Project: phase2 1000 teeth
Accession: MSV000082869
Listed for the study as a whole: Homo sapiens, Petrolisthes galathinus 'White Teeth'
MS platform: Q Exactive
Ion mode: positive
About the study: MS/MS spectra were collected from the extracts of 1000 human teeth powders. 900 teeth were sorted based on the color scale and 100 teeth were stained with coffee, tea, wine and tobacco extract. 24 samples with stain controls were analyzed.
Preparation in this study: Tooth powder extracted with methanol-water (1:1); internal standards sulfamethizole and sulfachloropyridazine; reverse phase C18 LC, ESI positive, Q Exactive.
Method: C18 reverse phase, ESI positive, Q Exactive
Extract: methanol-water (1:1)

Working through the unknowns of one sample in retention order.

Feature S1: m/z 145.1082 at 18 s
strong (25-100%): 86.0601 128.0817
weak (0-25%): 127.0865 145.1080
Likely 4-guanidinobutanamide, NC(=O)CCCN=C(N)N (C5H12N4O, [M+H]+). Class: Carboxylic acids and derivatives. Confidence 0.86.
Ranked candidates for C5H12N4O [M+H]+: 4-guanidinobutanamide, NC(=O)CCCN=C(N)N 0.86; 4-(hydrazinylmethylideneamino)butanamide, NN=CNCCCC(N)=O 0.04; something else 0.10
Assigned peaks: m/z 86.0601 C4H8NO+ from *CCCC(N)=O; m/z 128.0817 C5H10N3O+ (loss of NH3); m/z 145.1080 C5H13N4O+ (precursor)

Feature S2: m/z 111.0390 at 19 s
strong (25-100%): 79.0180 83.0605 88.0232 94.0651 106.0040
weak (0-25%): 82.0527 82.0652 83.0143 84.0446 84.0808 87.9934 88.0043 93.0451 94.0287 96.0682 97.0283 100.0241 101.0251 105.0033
No annotation.

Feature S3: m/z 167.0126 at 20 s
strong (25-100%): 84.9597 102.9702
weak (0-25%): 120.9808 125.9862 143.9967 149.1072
Reads as inorganic or metal-containing ion. Confidence 0.80.
